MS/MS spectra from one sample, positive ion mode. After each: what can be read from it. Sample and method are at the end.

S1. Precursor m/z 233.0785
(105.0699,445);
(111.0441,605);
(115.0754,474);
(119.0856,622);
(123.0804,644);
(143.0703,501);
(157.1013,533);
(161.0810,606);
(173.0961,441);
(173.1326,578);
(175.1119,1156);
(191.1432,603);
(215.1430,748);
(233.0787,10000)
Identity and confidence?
Ion formula probably C11H14NaO4+. (p = 0.59). Eluted at 5.8 min.

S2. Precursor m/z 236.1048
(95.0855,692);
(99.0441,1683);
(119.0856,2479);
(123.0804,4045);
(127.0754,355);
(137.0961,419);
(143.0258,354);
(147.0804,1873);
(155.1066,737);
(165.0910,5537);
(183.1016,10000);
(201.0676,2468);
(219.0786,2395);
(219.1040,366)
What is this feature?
Ion formula C10H19ClNO3+; adduct and structure open. (p = 0.97). Eluted at 5.8 min.

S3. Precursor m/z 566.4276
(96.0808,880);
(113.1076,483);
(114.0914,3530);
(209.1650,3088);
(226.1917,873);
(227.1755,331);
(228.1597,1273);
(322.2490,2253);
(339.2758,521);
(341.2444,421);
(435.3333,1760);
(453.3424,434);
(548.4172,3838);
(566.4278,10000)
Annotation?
[M+H]+ of C30H55N5O5; best candidate, uncertain: O=C1CCCCCNC(=O)CCCCCNC(=O)CCCCCNC(=O)CCCCCNC(=O)CCCCCN1. (p = 0.58). Eluted at 4.9 min.
Chance of each structure for C30H55N5O5 [M+H]+: 0.58 O=C1CCCCCNC(=O)CCCCCNC(=O)CCCCCNC(=O)CCCCCNC(=O)CCCCCN1; 0.42 something else

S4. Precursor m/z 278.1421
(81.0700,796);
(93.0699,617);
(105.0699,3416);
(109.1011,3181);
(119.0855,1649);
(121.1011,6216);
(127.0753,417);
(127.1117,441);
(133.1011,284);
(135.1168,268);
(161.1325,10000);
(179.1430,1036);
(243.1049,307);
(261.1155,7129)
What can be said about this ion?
Ion C12H24NO4S+, likely [M+NH4]+ of C12H20O4S; structure open. (p = 0.87). Eluted at 5.7 min.

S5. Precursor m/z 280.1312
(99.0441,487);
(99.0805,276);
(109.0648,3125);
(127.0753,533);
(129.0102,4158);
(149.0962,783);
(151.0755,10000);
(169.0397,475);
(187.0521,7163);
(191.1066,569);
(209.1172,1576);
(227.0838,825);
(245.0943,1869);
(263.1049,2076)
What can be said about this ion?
Ion formula probably C12H23ClNO4+. (p = 0.56). Eluted at 4.4 min.

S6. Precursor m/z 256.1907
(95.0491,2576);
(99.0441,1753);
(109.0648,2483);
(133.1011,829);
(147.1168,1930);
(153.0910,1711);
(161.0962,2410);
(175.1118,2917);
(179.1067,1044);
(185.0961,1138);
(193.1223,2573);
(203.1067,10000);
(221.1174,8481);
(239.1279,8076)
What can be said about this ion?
Ion C14H26NO3+, likely [M+NH4]+ of C14H22O3; structure open. Some main peaks are unassigned, so the spectrum may be mixed. Eluted at 5.7 min.

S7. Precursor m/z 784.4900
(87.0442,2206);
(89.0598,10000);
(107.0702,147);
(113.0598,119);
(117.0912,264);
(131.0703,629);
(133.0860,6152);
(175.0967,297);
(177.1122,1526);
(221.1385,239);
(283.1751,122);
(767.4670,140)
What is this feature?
Likely HO-PEG17-OH, OCCOCCOCCOCCOCCOCCOCCOCCOCCOCCOCCOCCOCCOCCOCCOCCOCCO (C34H70O18, [M+NH4]+). (p = 0.87). Eluted at 5.2 min.
Chance of each structure for C34H70O18 [M+NH4]+: 0.87 HO-PEG17-OH, OCCOCCOCCOCCOCCOCCOCCOCCOCCOCCOCCOCCOCCOCCOCCOCCOCCO; 0.13 something else

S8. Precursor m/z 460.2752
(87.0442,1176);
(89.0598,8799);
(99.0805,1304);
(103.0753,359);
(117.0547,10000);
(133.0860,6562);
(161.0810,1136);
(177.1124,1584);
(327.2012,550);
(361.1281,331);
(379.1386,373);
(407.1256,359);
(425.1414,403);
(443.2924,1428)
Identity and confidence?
Likely COC(=O)COCCOCCOCCOCCOCCOCCOCCOCCO (C19H38O11, [M+NH4]+). (p = 0.71). Eluted at 4.6 min.
Chance of each structure for C19H38O11 [M+NH4]+: 0.71 COC(=O)COCCOCCOCCOCCOCCOCCOCCOCCO; 0.05 O=C(O)CCOCCOCCOCCOCCOCCOCCOCCOCCO; 0.24 something else

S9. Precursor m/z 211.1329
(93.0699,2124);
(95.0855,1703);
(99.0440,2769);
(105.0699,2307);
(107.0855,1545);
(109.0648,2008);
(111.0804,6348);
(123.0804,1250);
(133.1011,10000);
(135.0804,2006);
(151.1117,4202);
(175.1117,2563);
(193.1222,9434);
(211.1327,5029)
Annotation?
[M+H]+ of C12H18O3; a weak lead is Jasmonic acid, CCC=CCC1C(=O)CCC1CC(=O)O or something close to it. (p = 0.64). Eluted at 5.2 min.
Chance of each structure for C12H18O3 [M+H]+: 0.20 Jasmonic acid, CCC=CCC1C(=O)CCC1CC(=O)O; 0.80 something else

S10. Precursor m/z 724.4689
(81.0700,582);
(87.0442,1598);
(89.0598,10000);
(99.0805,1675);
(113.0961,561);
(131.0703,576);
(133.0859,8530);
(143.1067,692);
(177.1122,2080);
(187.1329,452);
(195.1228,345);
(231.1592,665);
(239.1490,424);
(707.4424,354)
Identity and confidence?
Ion formula probably C32H70NO16+. (p = 0.59). Eluted at 5.8 min.
Chance of each structure for C32H66O16 [M+NH4]+: 0.11 OCCOCCOCCOCCOCCOCCOCCOCCCCOCCOCCOCCOCCOCCOCCOCCO (in silico); 0.04 CCOCCOCCOCCOCCOCCOCCOCCOCCOCCOCCOCCOCCOCCOCCOCCO; 0.85 something else

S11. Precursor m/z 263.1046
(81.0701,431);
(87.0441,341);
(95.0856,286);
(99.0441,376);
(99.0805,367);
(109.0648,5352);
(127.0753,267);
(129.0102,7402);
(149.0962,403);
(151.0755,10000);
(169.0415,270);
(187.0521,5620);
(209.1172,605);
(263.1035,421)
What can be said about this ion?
Tentative formulas, best first: C11H20O5P+ (91% of fragment height). By mass alone: 151.0755 C9H11O2+, 109.0648 C7H9O+. Eluted at 4.5 min.

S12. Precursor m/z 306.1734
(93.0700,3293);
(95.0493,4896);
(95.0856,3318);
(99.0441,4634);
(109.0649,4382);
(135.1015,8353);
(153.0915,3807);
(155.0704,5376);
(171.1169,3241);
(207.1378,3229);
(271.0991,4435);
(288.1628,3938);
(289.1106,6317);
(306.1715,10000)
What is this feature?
Mass differences fit H2O to 288.1628. By mass alone: 171.1169 C13H15+, 135.1015 C6H15O3+, 99.0441 C5H7O2+, 95.0856 C7H11+, 95.0493 C6H7O+, 93.0700 C7H9+. Eluted at 5.6 min.

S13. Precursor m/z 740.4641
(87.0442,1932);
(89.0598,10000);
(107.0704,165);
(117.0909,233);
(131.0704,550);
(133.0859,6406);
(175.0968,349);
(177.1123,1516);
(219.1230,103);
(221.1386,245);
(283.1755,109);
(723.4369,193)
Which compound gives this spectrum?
Likely HO-PEG16-OH, OCCOCCOCCOCCOCCOCCOCCOCCOCCOCCOCCOCCOCCOCCOCCOCCO (C32H66O17, [M+NH4]+). (p = 0.84). Eluted at 5.0 min.
Chance of each structure for C32H66O17 [M+NH4]+: 0.84 HO-PEG16-OH, OCCOCCOCCOCCOCCOCCOCCOCCOCCOCCOCCOCCOCCOCCOCCOCCO; 0.16 something else

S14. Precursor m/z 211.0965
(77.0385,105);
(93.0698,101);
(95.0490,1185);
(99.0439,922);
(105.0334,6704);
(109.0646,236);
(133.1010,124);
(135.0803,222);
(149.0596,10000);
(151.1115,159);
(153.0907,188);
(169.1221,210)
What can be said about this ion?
Likely 2-(2-Hydroxyethoxy)ethyl benzoate, O=C(OCCOCCO)c1ccccc1 (C11H14O4, [M+H]+). (p = 0.74). Eluted at 5.8 min.
Chance of each structure for C11H14O4 [M+H]+: 0.74 2-(2-Hydroxyethoxy)ethyl benzoate, O=C(OCCOCCO)c1ccccc1; 0.26 something else

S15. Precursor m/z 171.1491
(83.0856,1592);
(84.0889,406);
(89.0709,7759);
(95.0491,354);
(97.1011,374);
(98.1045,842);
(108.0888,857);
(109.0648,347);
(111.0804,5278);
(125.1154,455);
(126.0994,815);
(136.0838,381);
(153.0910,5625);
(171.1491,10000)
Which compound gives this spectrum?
Ion C9H19N2O+, likely [M+H]+ of C9H18N2O; structure open. (p = 0.81). Eluted at 5.6 min.

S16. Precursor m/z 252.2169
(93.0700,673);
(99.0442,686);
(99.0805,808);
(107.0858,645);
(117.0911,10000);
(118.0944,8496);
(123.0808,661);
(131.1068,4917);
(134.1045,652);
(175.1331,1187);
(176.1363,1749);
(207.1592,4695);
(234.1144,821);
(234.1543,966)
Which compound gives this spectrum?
Ion C12H30NO4+, likely [M+NH4]+ of C12H26O4; structure open. Class: Organooxygen compounds. (p = 0.90). Eluted at 4.6 min.

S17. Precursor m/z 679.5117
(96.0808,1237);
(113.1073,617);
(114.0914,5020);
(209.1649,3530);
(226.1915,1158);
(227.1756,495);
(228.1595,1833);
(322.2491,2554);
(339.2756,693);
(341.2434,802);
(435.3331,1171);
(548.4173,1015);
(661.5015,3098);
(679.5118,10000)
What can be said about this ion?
Ion formula probably C36H67N6O6+. (p = 0.81). Eluted at 5.2 min.

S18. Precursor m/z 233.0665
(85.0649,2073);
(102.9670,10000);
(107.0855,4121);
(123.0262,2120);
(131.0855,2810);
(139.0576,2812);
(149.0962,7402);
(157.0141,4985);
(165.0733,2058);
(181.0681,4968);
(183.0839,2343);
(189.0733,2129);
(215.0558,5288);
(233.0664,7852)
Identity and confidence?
Ion C10H17O2S2+, likely [M+H]+ of C10H16O2S2; structure open. (p = 0.70). Eluted at 5.4 min.

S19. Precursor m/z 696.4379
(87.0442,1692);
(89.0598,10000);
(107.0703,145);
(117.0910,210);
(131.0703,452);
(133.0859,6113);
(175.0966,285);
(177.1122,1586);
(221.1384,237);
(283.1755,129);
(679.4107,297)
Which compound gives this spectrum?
Likely HO-PEG15-OH, OCCOCCOCCOCCOCCOCCOCCOCCOCCOCCOCCOCCOCCOCCOCCO (C30H62O16, [M+NH4]+). (p = 0.89). Eluted at 4.9 min.
Chance of each structure for C30H62O16 [M+NH4]+: 0.89 HO-PEG15-OH, OCCOCCOCCOCCOCCOCCOCCOCCOCCOCCOCCOCCOCCOCCOCCO; 0.11 something else

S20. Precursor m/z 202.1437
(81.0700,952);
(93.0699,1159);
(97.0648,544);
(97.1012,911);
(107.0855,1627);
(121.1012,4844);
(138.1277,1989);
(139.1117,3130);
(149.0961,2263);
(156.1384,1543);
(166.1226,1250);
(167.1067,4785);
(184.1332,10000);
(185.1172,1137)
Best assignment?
[M+H]+ of C10H19NO3; best candidate, uncertain: 10-amino-10-oxodecanoic acid, NC(=O)CCCCCCCCC(=O)O. (p = 0.62). Eluted at 5.0 min.
Chance of each structure for C10H19NO3 [M+H]+: 0.62 10-amino-10-oxodecanoic acid, NC(=O)CCCCCCCCC(=O)O; 0.08 8-amino-3,6-dimethyl-8-oxooctanoic acid, CC(CCC(C)CC(=O)O)CC(N)=O; 0.30 something else

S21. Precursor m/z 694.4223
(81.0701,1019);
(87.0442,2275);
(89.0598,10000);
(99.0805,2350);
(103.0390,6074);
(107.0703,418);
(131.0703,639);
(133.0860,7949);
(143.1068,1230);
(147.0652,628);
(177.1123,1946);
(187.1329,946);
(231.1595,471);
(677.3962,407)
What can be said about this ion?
Ion C30H64NO16+, likely [M+NH4]+ of C30H60O16; structure open. (p = 0.80). Eluted at 5.8 min.

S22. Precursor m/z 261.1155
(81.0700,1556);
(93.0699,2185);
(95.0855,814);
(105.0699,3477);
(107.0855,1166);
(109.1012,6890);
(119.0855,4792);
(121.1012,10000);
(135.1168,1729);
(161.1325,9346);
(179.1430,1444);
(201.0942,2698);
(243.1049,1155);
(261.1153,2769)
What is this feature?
Ion C12H21O4S+, likely [M+H]+ of C12H20O4S; structure open. (p = 0.73). Eluted at 5.5 min.

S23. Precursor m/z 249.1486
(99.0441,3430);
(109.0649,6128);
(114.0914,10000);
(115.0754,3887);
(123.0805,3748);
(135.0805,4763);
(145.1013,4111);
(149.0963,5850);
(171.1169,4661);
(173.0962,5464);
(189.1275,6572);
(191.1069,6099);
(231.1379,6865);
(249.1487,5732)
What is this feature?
Ion formula C15H21O3+; adduct and structure open. (p = 1.00). Eluted at 4.4 min.

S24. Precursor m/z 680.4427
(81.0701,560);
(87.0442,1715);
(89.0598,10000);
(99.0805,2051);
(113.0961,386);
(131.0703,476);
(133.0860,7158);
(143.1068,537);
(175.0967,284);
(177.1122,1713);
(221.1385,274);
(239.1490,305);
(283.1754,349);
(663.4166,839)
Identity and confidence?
Ion C30H66NO15+, likely [M+NH4]+ of C30H62O15; structure open. Class: Organooxygen compounds. (p = 0.85). Eluted at 5.6 min.
Chance of each structure for C30H62O15 [M+NH4]+: 0.43 CCOCCOCCOCCOCCOCCOCCOCCOCCOCCOCCOCCOCCOCCOCCO; 0.17 OCCOCCOCCOCCOCCOCCOCCCCOCCOCCOCCOCCOCCOCCOCCO; 0.40 something else

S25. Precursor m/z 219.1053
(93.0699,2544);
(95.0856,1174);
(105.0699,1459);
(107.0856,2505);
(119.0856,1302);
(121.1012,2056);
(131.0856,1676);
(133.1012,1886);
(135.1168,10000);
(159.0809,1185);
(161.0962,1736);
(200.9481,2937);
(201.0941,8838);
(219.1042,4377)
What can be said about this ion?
Ion formula probably C10H19O3S+. (p = 0.64). Eluted at 4.5 min.

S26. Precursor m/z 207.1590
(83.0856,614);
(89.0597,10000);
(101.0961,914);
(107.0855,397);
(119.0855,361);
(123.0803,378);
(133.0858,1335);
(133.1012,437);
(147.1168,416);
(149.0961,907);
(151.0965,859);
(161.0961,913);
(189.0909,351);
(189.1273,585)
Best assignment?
[M+H]+ of C10H22O4; probably Triethylene glycol monobutyl ether, CCCCOCCOCCOCCO or a near isomer. (p = 0.73). Eluted at 5.4 min.
Chance of each structure for C10H22O4 [M+H]+: 0.18 Triethylene glycol monobutyl ether, CCCCOCCOCCOCCO; 0.82 something else

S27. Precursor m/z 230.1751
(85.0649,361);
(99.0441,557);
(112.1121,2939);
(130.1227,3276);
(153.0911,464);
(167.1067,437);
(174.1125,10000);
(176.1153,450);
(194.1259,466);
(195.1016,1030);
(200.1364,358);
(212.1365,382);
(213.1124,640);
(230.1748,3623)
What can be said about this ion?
Likely Icaridin, CCC(C)OC(=O)N1CCCCC1CCO (C12H23NO3, [M+H]+). Class: Piperidines. (p = 0.78). Eluted at 4.7 min.
Chance of each structure for C12H23NO3 [M+H]+: 0.78 Icaridin, CCC(C)OC(=O)N1CCCCC1CCO; 0.22 something else

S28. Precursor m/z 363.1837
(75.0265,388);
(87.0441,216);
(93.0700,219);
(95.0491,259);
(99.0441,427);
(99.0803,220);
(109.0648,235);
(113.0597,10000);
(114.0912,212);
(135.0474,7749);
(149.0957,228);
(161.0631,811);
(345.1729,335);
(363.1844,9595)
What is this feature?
Tentative formulas, best first: C17H31O6S+ (94% of fragment height). If right, neutral C17H30O6S, [M+H]+. By mass alone: 113.0597 C6H9O2+. Eluted at 5.3 min.

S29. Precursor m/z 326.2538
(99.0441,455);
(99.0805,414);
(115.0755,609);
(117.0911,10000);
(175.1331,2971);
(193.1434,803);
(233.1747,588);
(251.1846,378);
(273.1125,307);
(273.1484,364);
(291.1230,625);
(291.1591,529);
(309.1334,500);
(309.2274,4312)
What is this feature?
[M+NH4]+ of C15H32O6; a weak lead is PPG (5), CC(O)COC(C)COC(C)COC(C)COC(C)CO or something close to it. (p = 0.55). Eluted at 5.5 min.
Chance of each structure for C15H32O6 [M+NH4]+: 0.32 PPG (5), CC(O)COC(C)COC(C)COC(C)COC(C)CO; 0.22 OCCCOCCCOCCCOCCCOCCCO; 0.06 CC(O)COCC(C)OCC(C)OCC(C)OCC(C)O (in silico); 0.04 CC(O)COC(C)COCC(C)OCC(C)OCC(C)O; 0.03 CC(O)COCC(C)OC(C)COCC(C)OC(C)CO; 0.33 something else

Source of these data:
Source given for the study: environmental samples
Instrument: Q Exactive
Study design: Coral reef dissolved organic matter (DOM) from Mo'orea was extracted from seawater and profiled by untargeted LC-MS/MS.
Method: Q Exactive LC-MS/MS, PPL extract
Setting: coral reef, Mo'orea
Material: seawater DOM (PPL extract)
Dataset: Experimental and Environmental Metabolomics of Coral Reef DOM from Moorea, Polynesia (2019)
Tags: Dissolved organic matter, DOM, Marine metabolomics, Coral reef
